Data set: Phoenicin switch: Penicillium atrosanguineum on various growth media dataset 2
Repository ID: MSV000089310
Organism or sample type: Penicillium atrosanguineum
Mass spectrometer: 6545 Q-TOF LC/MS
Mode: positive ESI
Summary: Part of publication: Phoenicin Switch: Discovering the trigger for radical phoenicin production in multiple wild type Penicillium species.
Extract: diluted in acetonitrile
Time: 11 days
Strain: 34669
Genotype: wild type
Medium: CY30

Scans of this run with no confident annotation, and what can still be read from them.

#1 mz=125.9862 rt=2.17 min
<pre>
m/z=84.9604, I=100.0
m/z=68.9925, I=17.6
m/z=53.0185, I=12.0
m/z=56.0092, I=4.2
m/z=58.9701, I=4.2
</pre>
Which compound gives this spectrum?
Reads as inorganic or metal-containing ion. A better scan would help confirm this.

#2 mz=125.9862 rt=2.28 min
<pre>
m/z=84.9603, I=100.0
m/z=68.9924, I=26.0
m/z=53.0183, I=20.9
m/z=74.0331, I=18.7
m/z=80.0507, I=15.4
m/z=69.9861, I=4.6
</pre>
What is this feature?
Reads as inorganic or metal-containing ion. A better scan would help confirm this.

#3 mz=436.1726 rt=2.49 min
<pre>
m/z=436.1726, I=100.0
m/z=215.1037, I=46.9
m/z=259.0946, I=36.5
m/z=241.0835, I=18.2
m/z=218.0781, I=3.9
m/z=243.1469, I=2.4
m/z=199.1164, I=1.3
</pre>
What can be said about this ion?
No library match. Tentative formulas, best first: C25H26NO6+, score 0.28; C23H27NNaO6+, score 0.17.

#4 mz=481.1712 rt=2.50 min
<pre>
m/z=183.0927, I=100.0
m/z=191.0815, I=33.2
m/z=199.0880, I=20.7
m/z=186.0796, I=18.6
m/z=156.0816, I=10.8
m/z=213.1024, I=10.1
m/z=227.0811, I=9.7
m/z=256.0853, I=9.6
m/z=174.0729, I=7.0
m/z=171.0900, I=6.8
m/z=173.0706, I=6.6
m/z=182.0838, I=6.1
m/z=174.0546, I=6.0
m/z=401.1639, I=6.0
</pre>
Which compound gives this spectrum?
Likely formula C24H24N4O7 ([M+H]+, ion C24H25N4O7+).
Peak formulas, by exact mass: 156.0816 C11H10N+ | 171.0900 C11H11N2+ | 173.0706 C10H9N2O+ | 174.0546 C10H8NO2+ | 183.0927 C12H11N2+ | 191.0815 C10H11N2O2+ | 199.0880 C12H11N2O+ | 213.1024 C13H13N2O+ | 227.0811 C13H11N2O2+ | 256.0853 C17H10N3+ | 401.1639 C23H21N4O3+

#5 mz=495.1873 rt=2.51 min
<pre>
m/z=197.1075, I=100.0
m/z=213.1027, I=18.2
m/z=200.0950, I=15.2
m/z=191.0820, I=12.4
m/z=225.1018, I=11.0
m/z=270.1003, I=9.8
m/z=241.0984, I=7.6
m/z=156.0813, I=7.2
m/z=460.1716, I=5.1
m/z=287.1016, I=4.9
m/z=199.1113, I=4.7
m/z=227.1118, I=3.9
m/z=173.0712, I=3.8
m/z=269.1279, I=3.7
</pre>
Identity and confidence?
Best ion formula, uncertain: C25H27N4O7+. This ion alone may not settle the call.
Peak formulas, by exact mass: 156.0813 C11H10N+ | 191.0820 C10H11N2O2+ | 197.1075 C13H13N2+ | 213.1027 C13H13N2O+ | 225.1018 C14H13N2O+ | 270.1003 C18H12N3+ | 287.1016 C15H15N2O4+

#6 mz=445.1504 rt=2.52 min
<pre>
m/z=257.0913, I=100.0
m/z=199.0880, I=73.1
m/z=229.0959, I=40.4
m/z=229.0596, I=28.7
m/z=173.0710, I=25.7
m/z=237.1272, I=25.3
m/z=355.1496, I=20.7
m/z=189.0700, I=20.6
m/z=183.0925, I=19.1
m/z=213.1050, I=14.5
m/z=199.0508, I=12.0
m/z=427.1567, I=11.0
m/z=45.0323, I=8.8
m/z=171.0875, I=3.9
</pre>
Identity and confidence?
Best ion formula, uncertain: C24H21N4O5+. This ion alone may not settle the call.
Peak formulas, by exact mass: 45.0323 C2H5O+ | 173.0710 C10H9N2O+ | 183.0925 C12H11N2+ | 189.0700 C15H9+ | 199.0508 C11H7N2O2+ | 199.0880 C12H11N2O+ | 229.0596 C12H9N2O3+ | 229.0959 C13H13N2O2+ | 237.1272 C17H17O+ | 257.0913 C14H13N2O3+

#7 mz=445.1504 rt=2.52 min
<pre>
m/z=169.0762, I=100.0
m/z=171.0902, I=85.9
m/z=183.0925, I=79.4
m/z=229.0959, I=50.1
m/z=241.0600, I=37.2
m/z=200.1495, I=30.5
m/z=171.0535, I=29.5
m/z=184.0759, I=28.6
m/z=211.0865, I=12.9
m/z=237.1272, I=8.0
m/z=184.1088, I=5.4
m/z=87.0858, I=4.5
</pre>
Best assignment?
Likely formula C24H20N4O5 ([M+H]+, ion C24H21N4O5+).
Peak formulas, by exact mass: 169.0762 C11H9N2+ | 171.0535 C10H7N2O+ | 171.0902 C11H11N2+ | 183.0925 C12H11N2+ | 184.0759 C12H10NO+ | 211.0865 C13H11N2O+ | 229.0959 C13H13N2O2+ | 237.1272 C17H17O+ | 241.0600 C13H9N2O3+
Structure candidates for C24H20N4O5 [M+H]+, most likely first: CC(=O)N1C(C)C(=O)N2c3ccccc3C3(CC(n4cnc5ccccc5c4=O)C(=O)O3)C21 10% | CC(=O)c1nc2ccccc2c(=O)n1C1CC2(OC1=O)c1ccccc1N1C(=O)C(C)NC12 (in silico) 7% | something else 83%

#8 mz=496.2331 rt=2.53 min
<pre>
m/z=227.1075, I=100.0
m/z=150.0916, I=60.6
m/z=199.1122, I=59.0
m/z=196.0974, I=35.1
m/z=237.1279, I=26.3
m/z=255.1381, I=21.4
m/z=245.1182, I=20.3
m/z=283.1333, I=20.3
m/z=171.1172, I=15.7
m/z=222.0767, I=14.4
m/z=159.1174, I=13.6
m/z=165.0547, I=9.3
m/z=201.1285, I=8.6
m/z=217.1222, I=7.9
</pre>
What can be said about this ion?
Best ion formula, uncertain: C28H34NO7+.
Peak formulas, by exact mass: 150.0916 C9H12NO+ | 159.1174 C12H15+ | 165.0547 C9H9O3+ | 171.1172 C13H15+ | 196.0974 C10H14NO3+ | 199.1122 C14H15O+ | 201.1285 C14H17O+ | 217.1222 C14H17O2+ | 222.0767 C11H12NO4+ | 227.1075 C15H15O2+ | 237.1279 C17H17O+ | 245.1182 C15H17O3+ | 255.1381 C17H19O2+ | 283.1333 C18H19O3+
